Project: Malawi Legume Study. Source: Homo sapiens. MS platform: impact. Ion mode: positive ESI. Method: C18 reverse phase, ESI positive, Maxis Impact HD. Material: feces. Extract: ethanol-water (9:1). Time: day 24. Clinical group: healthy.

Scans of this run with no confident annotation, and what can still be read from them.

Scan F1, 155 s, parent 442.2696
m/z=442.2703, intensity=100, ann=C25H36N3O4+ precursor; m/z=206.1178, intensity=29, ann=C12H16NO2+;
m/z=205.1351, intensity=7, ann=C12H17N2O+; m/z=276.2094, intensity=6;
m/z=207.1218, intensity=5; m/z=294.2234, intensity=4, ann=C21H28N+;
m/z=277.1910, intensity=3, ann=C16H25N2O2+; m/z=425.2447, intensity=3, ann=C25H33N2O4+;
m/z=107.0479, intensity=2; m/z=220.1356, intensity=1;
m/z=424.2515, intensity=1; m/z=223.1441, intensity=1;
m/z=149.0591, intensity=1; m/z=371.1857, intensity=1;
m/z=295.2241, intensity=1
Result: C25H36N3O4+; most likely C25H35N3O4 as [M+H]+. No structure assigned. Class: Phenols. Confidence 0.85.
Chance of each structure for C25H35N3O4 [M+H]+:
- NCCCCN(CCCNC(=O)CCc1ccc(O)cc1)C(=O)CCc1ccc(O)cc1 (in silico) (0.11)
- O=C(CCc1ccc(O)cc1)NCCCCNCCCNC(=O)CCc1ccc(O)cc1 (in silico) (0.05)
- other (0.84)

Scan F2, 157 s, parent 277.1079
m/z=139.0388, intensity=100, ann=C7H7O3+; m/z=133.0651, intensity=72, ann=C9H9O+;
m/z=277.1083, intensity=34, ann=C15H17O5+ precursor; m/z=259.0982, intensity=29, ann=C15H15O4+;
m/z=139.0210, intensity=16; m/z=218.8045, intensity=9;
m/z=164.0782, intensity=9; m/z=262.0439, intensity=9;
m/z=195.0638, intensity=8, ann=C10H11O4+; m/z=231.9399, intensity=8;
m/z=254.9956, intensity=8; m/z=194.0242, intensity=8;
m/z=219.9349, intensity=8; m/z=262.1564, intensity=7;
m/z=206.0186, intensity=7; m/z=236.0824, intensity=7;
m/z=130.0528, intensity=7; m/z=189.0876, intensity=6;
m/z=219.1004, intensity=6, ann=C13H15O3+; m/z=172.9509, intensity=6;
m/z=187.0688, intensity=5; m/z=252.9624, intensity=5;
m/z=208.9930, intensity=5; m/z=235.0025, intensity=5;
m/z=133.0349, intensity=5; m/z=229.9971, intensity=5
Result: C15H17O5+; most likely C15H16O5 as [M+H]+. No structure assigned. Confidence 0.82.

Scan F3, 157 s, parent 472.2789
m/z=472.2812, intensity=100, ann=C26H38N3O5+ precursor; m/z=206.1176, intensity=20, ann=C12H16NO2+;
m/z=236.1290, intensity=17, ann=C13H18NO3+; m/z=277.1927, intensity=12, ann=C16H25N2O2+;
m/z=205.1361, intensity=11; m/z=279.0093, intensity=11;
m/z=179.0713, intensity=10, ann=C10H11O3+; m/z=237.1276, intensity=10, ann=C17H17O+;
m/z=242.9960, intensity=10; m/z=324.2196, intensity=8;
m/z=219.0040, intensity=8; m/z=452.1793, intensity=8;
m/z=423.8877, intensity=8; m/z=453.2057, intensity=8;
m/z=133.0991, intensity=7; m/z=414.7465, intensity=7;
m/z=207.1182, intensity=7; m/z=465.9734, intensity=7;
m/z=308.1701, intensity=7; m/z=211.0302, intensity=7;
m/z=368.8838, intensity=7; m/z=462.9794, intensity=7;
m/z=162.0882, intensity=6, ann=C5H12N3O3+; m/z=363.3473, intensity=6;
m/z=253.9423, intensity=6; m/z=284.8410, intensity=6;
m/z=290.1779, intensity=6; m/z=345.2034, intensity=6
Result: C26H38N3O5+; most likely C26H37N3O5 as [M+H]+. No structure assigned. Class: Phenols. This scan alone may not settle the call. Confidence 0.85.

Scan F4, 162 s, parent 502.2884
m/z=502.2914, intensity=100, ann=C27H40N3O6+ precursor; m/z=236.1291, intensity=37, ann=C13H18NO3+;
m/z=137.0590, intensity=12, ann=C8H9O2+; m/z=306.2131, intensity=7;
m/z=237.1412, intensity=7; m/z=235.1467, intensity=6, ann=C18H19+;
m/z=236.0836, intensity=6; m/z=485.1899, intensity=6;
m/z=325.2498, intensity=6, ann=C18H33N2O3+; m/z=400.9578, intensity=5;
m/z=179.0718, intensity=5, ann=C10H11O3+; m/z=419.2258, intensity=5;
m/z=409.0807, intensity=5; m/z=485.2653, intensity=5, ann=C27H37N2O6+;
m/z=474.9166, intensity=5; m/z=324.2242, intensity=4;
m/z=455.6633, intensity=4; m/z=401.3252, intensity=4;
m/z=220.1221, intensity=4; m/z=238.1343, intensity=4;
m/z=250.1496, intensity=4; m/z=405.7968, intensity=4;
m/z=462.8706, intensity=4; m/z=297.1161, intensity=4;
m/z=138.0640, intensity=4; m/z=227.0959, intensity=4;
m/z=469.4456, intensity=4; m/z=332.0842, intensity=4
Result: Tentative composition C27H40N3O6+. This scan alone may not settle the call. Confidence 0.75.

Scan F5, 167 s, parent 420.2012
m/z=303.1209, intensity=100, ann=C17H19O5+; m/z=304.1254, intensity=42;
m/z=165.0548, intensity=30, ann=C9H9O3+; m/z=285.1138, intensity=27, ann=C17H17O4+;
m/z=133.0641, intensity=15, ann=C9H9O+; m/z=255.2163, intensity=11;
m/z=380.1146, intensity=9; m/z=275.2713, intensity=8;
m/z=347.0723, intensity=8; m/z=392.8634, intensity=8;
m/z=331.1945, intensity=7; m/z=143.0035, intensity=7;
m/z=268.1062, intensity=7; m/z=135.0093, intensity=7;
m/z=127.0337, intensity=7; m/z=377.0631, intensity=7;
m/z=373.9861, intensity=6; m/z=376.1007, intensity=6;
m/z=418.2359, intensity=6; m/z=226.9565, intensity=6;
m/z=248.9964, intensity=6; m/z=121.1025, intensity=6, ann=C9H13+;
m/z=223.1082, intensity=6; m/z=122.0175, intensity=6;
m/z=237.0671, intensity=6; m/z=315.1201, intensity=6;
m/z=110.0704, intensity=5; m/z=359.9510, intensity=5
Result: Tentative composition C22H30NO7+. Confidence 0.80.

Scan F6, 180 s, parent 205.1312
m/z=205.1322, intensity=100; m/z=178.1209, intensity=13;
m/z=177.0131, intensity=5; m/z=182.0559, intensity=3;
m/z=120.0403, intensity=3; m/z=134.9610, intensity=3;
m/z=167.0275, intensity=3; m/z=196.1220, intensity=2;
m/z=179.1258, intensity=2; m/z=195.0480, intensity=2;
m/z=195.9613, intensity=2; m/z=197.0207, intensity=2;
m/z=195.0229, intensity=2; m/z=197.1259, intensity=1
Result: The ion is C10H18N2NaO+. This scan alone may not settle the call.

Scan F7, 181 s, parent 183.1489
m/z=156.1380, intensity=100, ann=C9H18NO+; m/z=183.1495, intensity=51, ann=C10H19N2O+ precursor;
m/z=159.9691, intensity=12; m/z=177.9858, intensity=11;
m/z=85.0625, intensity=10; m/z=161.0969, intensity=10;
m/z=139.0200, intensity=9; m/z=97.9671, intensity=7;
m/z=141.9596, intensity=7; m/z=157.1408, intensity=7;
m/z=151.0691, intensity=6; m/z=103.1134, intensity=6;
m/z=160.0712, intensity=6; m/z=155.9725, intensity=5;
m/z=123.0794, intensity=5, ann=C8H11O+; m/z=156.1081, intensity=4;
m/z=179.0273, intensity=4; m/z=109.1003, intensity=4, ann=C8H13+;
m/z=165.1082, intensity=4; m/z=113.9634, intensity=4;
m/z=115.9812, intensity=4; m/z=130.9547, intensity=4;
m/z=138.9833, intensity=4; m/z=149.9829, intensity=4;
m/z=161.9680, intensity=3; m/z=164.9902, intensity=3;
m/z=131.9745, intensity=3; m/z=158.9929, intensity=3
Result: C10H19N2O+; most likely C10H18N2O as [M+H]+. No structure assigned. This scan alone may not settle the call. Confidence 0.86.

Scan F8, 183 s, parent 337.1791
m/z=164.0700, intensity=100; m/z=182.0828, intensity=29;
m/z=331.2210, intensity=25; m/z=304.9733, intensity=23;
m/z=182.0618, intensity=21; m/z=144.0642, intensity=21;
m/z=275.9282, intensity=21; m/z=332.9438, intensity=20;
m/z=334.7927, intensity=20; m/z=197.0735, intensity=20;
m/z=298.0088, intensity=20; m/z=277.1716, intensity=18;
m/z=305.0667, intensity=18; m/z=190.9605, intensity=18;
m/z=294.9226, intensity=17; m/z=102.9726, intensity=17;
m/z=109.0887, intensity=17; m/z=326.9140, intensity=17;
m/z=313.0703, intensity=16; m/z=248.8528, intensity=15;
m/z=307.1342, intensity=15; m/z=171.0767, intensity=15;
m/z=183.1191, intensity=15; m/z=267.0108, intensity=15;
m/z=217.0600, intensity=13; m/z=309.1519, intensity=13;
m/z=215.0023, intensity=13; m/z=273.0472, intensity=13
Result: Tentative composition C17H25N2O5+. This scan alone may not settle the call.

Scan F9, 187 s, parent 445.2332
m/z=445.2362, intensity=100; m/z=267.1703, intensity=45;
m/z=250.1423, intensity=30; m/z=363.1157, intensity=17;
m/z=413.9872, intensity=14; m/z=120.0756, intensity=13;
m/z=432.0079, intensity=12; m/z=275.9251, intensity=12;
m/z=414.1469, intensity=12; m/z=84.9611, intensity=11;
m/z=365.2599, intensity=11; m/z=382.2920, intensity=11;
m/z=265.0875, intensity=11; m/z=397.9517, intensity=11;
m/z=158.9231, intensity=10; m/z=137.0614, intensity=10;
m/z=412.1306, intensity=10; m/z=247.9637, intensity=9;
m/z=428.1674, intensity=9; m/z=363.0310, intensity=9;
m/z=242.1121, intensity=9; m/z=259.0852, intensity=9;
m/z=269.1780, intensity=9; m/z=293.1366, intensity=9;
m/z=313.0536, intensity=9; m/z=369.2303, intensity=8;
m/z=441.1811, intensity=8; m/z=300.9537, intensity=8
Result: Tentative composition C24H33N2O6+.

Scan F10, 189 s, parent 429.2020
m/z=429.2029, intensity=100, ann=C23H29N2O6+ precursor; m/z=131.0489, intensity=100, ann=C9H7O+;
m/z=411.1891, intensity=66, ann=C23H27N2O5+; m/z=82.0637, intensity=22;
m/z=229.1339, intensity=22, ann=C14H17N2O+; m/z=412.1800, intensity=19;
m/z=304.1259, intensity=18; m/z=265.1527, intensity=14;
m/z=247.1457, intensity=13, ann=C14H19N2O2+; m/z=409.4384, intensity=12;
m/z=222.9431, intensity=11; m/z=276.0421, intensity=11;
m/z=123.0474, intensity=11; m/z=332.0617, intensity=11;
m/z=389.1867, intensity=11; m/z=409.1255, intensity=11;
m/z=84.9587, intensity=10; m/z=117.0710, intensity=10, ann=C9H9+;
m/z=407.0464, intensity=10; m/z=300.9198, intensity=10;
m/z=149.0587, intensity=10, ann=C9H9O2+; m/z=170.0421, intensity=9;
m/z=231.1273, intensity=9; m/z=231.8784, intensity=9;
m/z=418.4069, intensity=9; m/z=427.1452, intensity=9;
m/z=97.0647, intensity=9, ann=C6H9O+; m/z=230.0919, intensity=9
Result: Tentative composition C23H29N2O6+. Confidence 0.55.

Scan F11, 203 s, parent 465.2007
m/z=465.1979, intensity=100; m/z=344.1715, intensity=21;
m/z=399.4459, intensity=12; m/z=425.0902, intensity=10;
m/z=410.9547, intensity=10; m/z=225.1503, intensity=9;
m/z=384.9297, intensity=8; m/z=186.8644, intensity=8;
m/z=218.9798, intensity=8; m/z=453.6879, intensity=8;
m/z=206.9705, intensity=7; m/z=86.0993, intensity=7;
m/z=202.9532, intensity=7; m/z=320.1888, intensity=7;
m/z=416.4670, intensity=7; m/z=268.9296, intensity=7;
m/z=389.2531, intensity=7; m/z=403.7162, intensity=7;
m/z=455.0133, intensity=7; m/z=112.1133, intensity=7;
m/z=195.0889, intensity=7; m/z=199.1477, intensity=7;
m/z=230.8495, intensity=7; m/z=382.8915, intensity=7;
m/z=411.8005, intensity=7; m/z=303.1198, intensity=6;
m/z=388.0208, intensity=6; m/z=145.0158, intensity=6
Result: Tentative composition C24H30N2NaO6+. This ion alone may not settle the call.

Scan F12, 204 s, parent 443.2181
m/z=443.2170, intensity=100, ann=C24H31N2O6+ precursor; m/z=131.0486, intensity=70, ann=C9H7O+;
m/z=425.2083, intensity=45, ann=C24H29N2O5+; m/z=229.1338, intensity=15, ann=C14H17N2O+;
m/z=82.0646, intensity=9, ann=C5H8N+; m/z=426.2201, intensity=9;
m/z=148.0741, intensity=8; m/z=99.0898, intensity=7;
m/z=137.0594, intensity=6, ann=C8H9O2+; m/z=247.1399, intensity=6;
m/z=356.9072, intensity=6; m/z=125.9376, intensity=6;
m/z=260.1288, intensity=5, ann=C15H18NO3+; m/z=425.1438, intensity=5;
m/z=265.1498, intensity=5; m/z=295.1717, intensity=5, ann=C20H23O2+;
m/z=83.0745, intensity=5; m/z=402.9899, intensity=5;
m/z=140.0446, intensity=4; m/z=191.0586, intensity=4;
m/z=137.0217, intensity=4; m/z=429.1018, intensity=4;
m/z=405.1279, intensity=4; m/z=441.1882, intensity=4;
m/z=257.1239, intensity=4; m/z=266.1308, intensity=4;
m/z=319.0603, intensity=4; m/z=340.9482, intensity=4
Result: Tentative composition C24H31N2O6+. This scan alone may not settle the call. Confidence 0.85.

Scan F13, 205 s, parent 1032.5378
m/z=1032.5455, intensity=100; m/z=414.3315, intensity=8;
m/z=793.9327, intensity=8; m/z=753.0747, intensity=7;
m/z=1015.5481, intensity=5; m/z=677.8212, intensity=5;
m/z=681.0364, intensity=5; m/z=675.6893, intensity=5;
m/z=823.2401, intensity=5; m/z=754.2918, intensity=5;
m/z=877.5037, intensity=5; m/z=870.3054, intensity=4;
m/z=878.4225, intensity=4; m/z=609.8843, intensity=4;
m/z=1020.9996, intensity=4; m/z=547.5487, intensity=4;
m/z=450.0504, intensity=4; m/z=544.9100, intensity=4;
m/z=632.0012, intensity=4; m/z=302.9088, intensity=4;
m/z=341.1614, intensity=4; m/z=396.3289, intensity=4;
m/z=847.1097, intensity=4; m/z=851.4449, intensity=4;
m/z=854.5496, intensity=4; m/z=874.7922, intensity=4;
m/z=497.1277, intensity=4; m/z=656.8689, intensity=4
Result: Tentative composition C50H82NO21+.

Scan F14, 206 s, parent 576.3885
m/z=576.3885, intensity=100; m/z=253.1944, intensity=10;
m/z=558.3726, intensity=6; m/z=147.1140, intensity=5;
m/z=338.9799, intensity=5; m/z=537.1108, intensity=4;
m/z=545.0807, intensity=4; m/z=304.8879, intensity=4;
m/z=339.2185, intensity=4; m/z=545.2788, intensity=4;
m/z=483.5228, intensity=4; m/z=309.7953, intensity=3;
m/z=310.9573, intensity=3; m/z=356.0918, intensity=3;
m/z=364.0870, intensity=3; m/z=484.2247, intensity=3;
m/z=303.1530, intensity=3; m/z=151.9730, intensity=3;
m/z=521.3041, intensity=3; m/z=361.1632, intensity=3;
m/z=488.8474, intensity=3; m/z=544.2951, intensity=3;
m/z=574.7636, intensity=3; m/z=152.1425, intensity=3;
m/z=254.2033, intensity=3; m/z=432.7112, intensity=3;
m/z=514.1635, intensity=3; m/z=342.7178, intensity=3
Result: Tentative composition C33H54NO7+. This scan alone may not settle the call.

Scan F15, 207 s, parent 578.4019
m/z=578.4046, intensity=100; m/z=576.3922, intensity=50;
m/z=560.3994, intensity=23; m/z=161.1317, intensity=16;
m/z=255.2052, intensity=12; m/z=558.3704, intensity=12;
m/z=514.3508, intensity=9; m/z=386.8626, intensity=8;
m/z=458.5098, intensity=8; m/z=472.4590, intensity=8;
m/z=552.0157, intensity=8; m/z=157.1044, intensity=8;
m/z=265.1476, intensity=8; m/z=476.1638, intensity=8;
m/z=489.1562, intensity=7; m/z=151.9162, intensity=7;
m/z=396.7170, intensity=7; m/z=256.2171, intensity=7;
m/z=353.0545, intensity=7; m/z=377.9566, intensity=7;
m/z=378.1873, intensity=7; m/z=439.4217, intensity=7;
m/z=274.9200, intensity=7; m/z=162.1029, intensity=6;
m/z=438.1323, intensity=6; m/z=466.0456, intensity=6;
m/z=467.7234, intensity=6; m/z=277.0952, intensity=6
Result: Tentative composition C33H56NO7+. This scan alone may not settle the call.

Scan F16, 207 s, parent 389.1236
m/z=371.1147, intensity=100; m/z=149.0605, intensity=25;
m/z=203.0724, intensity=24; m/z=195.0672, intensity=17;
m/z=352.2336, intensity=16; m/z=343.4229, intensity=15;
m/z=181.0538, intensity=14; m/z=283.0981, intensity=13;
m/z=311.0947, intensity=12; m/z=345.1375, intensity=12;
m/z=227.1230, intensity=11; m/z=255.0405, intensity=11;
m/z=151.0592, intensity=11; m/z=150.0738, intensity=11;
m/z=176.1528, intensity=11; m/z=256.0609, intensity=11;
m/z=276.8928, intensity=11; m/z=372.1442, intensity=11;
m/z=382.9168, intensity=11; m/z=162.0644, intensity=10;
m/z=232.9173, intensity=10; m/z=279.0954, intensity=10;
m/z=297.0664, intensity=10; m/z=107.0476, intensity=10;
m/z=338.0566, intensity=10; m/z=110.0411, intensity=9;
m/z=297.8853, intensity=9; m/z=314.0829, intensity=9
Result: Tentative composition C20H21O8+. Much of the strong signal is not assigned to this ion.

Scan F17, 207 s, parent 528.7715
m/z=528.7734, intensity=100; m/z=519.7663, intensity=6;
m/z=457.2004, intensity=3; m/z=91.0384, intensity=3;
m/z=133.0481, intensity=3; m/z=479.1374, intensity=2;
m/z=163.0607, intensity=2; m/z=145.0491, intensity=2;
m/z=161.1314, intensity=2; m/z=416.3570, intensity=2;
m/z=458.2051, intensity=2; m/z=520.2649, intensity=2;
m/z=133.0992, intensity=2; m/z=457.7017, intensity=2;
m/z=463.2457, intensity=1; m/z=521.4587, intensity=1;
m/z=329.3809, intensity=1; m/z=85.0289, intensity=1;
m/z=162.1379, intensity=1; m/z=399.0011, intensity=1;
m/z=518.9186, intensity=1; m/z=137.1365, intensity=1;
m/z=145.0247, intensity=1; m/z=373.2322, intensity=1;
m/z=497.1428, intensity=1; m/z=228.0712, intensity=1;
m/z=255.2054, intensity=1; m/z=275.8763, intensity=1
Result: Small ions: 91.0384 C3H7O3+, 85.0289 C4H5O2+.

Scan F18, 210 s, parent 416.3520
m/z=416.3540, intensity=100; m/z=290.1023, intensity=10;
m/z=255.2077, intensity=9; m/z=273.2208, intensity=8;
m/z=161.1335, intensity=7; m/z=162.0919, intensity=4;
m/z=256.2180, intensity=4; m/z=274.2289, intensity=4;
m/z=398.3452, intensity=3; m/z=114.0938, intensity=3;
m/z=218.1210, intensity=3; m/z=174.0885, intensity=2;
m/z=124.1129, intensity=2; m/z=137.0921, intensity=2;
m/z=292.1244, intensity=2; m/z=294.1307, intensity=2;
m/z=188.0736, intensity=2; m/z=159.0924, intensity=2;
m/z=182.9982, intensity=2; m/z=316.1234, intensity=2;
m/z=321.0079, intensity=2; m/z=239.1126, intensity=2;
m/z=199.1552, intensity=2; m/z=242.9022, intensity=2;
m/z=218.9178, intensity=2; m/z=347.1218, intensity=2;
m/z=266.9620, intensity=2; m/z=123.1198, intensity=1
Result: The ion is C27H46NO2+. Possibly formed in the source.

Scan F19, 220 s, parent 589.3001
m/z=343.1655, intensity=100, ann=C19H23N2O4+; m/z=344.1685, intensity=21;
m/z=589.3017, intensity=6, ann=C33H41N4O6+ precursor; m/z=164.0697, intensity=5, ann=C9H10NO2+;
m/z=467.2424, intensity=4; m/z=466.2341, intensity=4, ann=C26H32N3O5+
Result: Tentatively C=CC1=C(C)C(CC2=NC(=Cc3[nH]c(CC4NC(=O)C(C)=C4CC)c(C)c3CCC(=O)O)C(CCC(=O)O)=C2C)NC1=O (C33H40N4O6, [M+H]+). Class: Tetrapyrroles and derivatives. Confidence 0.59.
Chance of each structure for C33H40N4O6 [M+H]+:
- C=CC1=C(C)C(CC2=NC(=Cc3[nH]c(CC4NC(=O)C(C)=C4CC)c(C)c3CCC(=O)O)C(CCC(=O)O)=C2C)NC1=O (0.59)
- other (0.41)
